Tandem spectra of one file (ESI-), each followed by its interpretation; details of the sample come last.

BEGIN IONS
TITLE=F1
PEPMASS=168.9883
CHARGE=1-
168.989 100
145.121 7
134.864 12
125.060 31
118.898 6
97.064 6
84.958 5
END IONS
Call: Reads as inorganic or metal-containing ion. It comes off at 5.8 min. Energy setting: 30.

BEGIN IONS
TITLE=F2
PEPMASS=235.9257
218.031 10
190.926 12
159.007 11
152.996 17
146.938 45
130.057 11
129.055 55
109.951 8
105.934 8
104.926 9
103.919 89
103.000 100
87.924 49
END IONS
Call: Reads as inorganic or metal-containing ion. It comes off at 6.2 min. Energy setting: 30.

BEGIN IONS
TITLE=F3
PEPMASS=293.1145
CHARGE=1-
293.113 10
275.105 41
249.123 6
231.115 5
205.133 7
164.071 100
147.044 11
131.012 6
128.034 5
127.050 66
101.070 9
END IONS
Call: Likely 4-amino-4-[(1-carboxy-2-phenylethyl)carbamoyl]butanoic acid, NC(CCC(=O)O)C(=O)NC(Cc1ccccc1)C(=O)O or a close isomer (C14H18N2O5, [M-H]-). It comes off at 5.3 min. Energy setting: 30.
Ranked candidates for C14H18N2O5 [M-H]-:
4-amino-4-[(1-carboxy-2-phenylethyl)carbamoyl]butanoic acid, NC(CCC(=O)O)C(=O)NC(Cc1ccccc1)C(=O)O 0.72
Glutamylphenylalanine, NC(CCC(=O)NC(Cc1ccccc1)C(=O)O)C(=O)O 0.08
none of these 0.20

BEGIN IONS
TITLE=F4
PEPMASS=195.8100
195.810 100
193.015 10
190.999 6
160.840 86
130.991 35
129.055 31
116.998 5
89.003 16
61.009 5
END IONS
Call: Reads as inorganic or metal-containing ion. The spectrum may be mixed. It comes off at 6.2 min. Energy setting: 30.

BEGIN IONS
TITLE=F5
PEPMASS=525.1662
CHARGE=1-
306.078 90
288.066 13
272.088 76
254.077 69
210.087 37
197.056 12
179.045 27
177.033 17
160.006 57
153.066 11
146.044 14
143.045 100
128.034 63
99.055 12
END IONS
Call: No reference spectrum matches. Tentative formulas, best first: C22H29N4O9S- 0.15. It comes off at 6.0 min. Energy setting: 30.

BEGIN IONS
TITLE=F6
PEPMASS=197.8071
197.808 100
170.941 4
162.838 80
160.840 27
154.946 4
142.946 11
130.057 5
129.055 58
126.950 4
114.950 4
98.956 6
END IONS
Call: Reads as inorganic or metal-containing ion. It comes off at 5.8 min. Energy setting: 30.

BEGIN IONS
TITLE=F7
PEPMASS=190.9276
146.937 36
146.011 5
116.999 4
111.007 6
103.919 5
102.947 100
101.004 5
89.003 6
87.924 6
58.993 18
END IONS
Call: Reads as inorganic or metal-containing ion. It comes off at 5.7 min. Energy setting: 30.

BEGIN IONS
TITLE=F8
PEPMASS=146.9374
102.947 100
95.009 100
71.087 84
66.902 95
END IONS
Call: Reads as inorganic or metal-containing ion. A better scan would help confirm this. It comes off at 5.7 min. Energy setting: 30.

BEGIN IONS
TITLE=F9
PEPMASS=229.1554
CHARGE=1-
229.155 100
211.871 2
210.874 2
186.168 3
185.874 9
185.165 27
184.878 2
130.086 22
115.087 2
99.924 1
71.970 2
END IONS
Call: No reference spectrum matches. No confident formula. Mass differences fit CO2 to 185.165. It comes off at 5.6 min. Energy setting: 30.

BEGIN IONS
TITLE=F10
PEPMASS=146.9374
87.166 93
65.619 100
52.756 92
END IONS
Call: Reads as inorganic or metal-containing ion. A better scan would help confirm this. It comes off at 5.9 min. Energy setting: 30.

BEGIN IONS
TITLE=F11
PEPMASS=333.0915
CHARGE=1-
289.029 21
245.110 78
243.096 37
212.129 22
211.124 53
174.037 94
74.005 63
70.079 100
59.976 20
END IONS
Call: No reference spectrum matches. Tentative formulas, best first: C16H17N2O4S- 0.43. It comes off at 5.9 min. Energy setting: 30.

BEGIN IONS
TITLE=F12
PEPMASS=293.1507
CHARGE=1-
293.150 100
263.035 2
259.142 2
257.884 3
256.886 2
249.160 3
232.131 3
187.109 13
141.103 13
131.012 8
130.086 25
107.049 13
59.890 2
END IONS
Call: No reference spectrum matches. No confident formula. Mass differences fit CO2 to 249.160. It comes off at 6.2 min. Energy setting: 30.

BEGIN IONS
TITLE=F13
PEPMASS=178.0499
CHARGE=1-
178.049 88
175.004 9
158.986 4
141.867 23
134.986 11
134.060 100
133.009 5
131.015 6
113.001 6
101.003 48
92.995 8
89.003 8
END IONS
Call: C9H8NO3-; most likely C9H9NO3 as [M-H]-. No structure assigned. It comes off at 6.0 min. Energy setting: 30.
Ranked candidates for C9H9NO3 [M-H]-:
4-Acetamidobenzoic acid, CC(=O)Nc1ccc(C(=O)O)cc1 0.12
Hippuric acid, O=C(O)CNC(=O)c1ccccc1 0.05
3-(3-amino-5-hydroxyphenyl)prop-2-enoic acid, Nc1cc(O)cc(C=CC(=O)O)c1 0.04
none of these 0.79

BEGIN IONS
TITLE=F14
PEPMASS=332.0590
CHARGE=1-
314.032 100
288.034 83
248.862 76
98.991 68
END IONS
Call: Tentative composition C11H15ClN5O3S-. This ion alone may not settle the call. Much of the strong signal is not assigned to this ion. It comes off at 5.6 min. Energy setting: 30.

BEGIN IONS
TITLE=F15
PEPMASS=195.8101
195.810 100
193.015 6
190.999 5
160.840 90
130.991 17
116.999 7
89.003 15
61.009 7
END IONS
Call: Reads as inorganic or metal-containing ion. The spectrum may be mixed. It comes off at 5.3 min. Energy setting: 30.

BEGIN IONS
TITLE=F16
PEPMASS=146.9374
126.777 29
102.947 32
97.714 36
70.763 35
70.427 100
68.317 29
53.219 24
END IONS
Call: Reads as inorganic or metal-containing ion. A better scan would help confirm this. It comes off at 6.1 min. Energy setting: 30.

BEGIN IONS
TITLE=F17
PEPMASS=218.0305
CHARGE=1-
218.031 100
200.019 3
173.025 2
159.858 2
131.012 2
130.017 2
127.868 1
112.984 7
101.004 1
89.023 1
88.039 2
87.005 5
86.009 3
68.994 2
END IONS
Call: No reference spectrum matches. No confident formula. Mass differences fit H2O to 200.019. It comes off at 5.6 min. Energy setting: 30.

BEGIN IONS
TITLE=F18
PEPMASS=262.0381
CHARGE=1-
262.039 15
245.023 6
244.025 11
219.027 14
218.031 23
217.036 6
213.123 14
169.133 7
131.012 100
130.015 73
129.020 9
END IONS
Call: Reads as metal adduct ion. It comes off at 5.6 min. Energy setting: 30.

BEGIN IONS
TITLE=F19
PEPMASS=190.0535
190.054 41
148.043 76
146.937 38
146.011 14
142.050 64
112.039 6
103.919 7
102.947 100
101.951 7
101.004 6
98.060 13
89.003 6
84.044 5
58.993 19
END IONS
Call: Tentatively N-acetyl-dl-methionine, CSCCC(NC(C)=O)C(=O)O (C7H13NO3S, [M-H]-). It comes off at 5.3 min. Energy setting: 30.

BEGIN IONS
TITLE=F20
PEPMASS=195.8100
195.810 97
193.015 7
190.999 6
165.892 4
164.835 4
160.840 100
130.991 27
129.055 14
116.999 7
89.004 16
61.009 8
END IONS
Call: Reads as inorganic or metal-containing ion. The spectrum may be mixed. It comes off at 5.9 min. Energy setting: 30.

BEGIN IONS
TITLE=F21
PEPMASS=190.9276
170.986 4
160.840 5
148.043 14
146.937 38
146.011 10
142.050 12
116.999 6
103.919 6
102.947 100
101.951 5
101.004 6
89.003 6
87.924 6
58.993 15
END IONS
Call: Reads as inorganic or metal-containing ion. It comes off at 5.3 min. Energy setting: 30.

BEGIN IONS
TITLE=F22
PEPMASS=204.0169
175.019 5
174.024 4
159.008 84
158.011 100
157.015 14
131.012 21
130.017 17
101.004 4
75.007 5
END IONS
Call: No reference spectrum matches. No confident formula. Mass differences fit CH2O2 to 158.011, C2H2O3 to 130.017. It comes off at 5.6 min. Energy setting: 30.

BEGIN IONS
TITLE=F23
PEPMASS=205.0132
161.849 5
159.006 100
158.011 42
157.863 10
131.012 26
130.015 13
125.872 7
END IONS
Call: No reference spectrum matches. Tentative formulas, best first: C5H6ClN4O3- 0.72. Mass differences fit CH2O2 to 159.006, C2H2O3 to 131.012. It comes off at 5.5 min. Energy setting: 30.

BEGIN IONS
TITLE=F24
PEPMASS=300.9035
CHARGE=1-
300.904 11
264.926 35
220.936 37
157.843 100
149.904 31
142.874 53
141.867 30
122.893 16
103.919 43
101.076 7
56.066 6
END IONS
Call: Reads as inorganic or metal-containing ion. It comes off at 5.6 min. Energy setting: 30.

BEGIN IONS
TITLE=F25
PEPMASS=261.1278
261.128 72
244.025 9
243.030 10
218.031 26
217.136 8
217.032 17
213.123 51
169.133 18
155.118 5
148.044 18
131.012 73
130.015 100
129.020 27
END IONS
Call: Tentative composition C11H19N2O5-. What was isolated is the M+2 isotope of that ion. It comes off at 5.6 min. Energy setting: 30.

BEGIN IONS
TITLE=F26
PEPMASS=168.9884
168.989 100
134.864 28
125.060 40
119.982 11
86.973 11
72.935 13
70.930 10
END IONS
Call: Reads as inorganic or metal-containing ion. It comes off at 5.3 min. Energy setting: 30.

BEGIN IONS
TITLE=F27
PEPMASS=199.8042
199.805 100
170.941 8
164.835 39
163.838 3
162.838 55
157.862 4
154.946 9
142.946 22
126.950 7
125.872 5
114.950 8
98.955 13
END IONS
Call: Reads as inorganic or metal-containing ion. It comes off at 5.5 min. Energy setting: 30.

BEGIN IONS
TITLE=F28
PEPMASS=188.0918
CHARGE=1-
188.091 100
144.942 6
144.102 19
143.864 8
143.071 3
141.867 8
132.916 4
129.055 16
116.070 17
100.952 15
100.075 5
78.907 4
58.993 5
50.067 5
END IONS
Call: C8H14NO4-; most likely C8H15NO4 as [M-H]-. No structure assigned. It comes off at 5.8 min. Energy setting: 30.

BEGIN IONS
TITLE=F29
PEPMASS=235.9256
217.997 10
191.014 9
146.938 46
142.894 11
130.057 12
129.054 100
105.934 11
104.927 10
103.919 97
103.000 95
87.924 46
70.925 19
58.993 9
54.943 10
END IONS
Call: Reads as inorganic or metal-containing ion. It comes off at 5.8 min. Energy setting: 30.

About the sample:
Sample origin: Homo sapiens
MS platform: Agilent 6545 QTOF
Run details: genotype: control (empty vector); strain: MDA-MB-231; material: breast cancer cells; extract: 80% methanol; chromatography: Reversed phase; Agilent InfityLab Poroshell 120 SB-C18 (100 x 2.1mm, 2.7um)
Project: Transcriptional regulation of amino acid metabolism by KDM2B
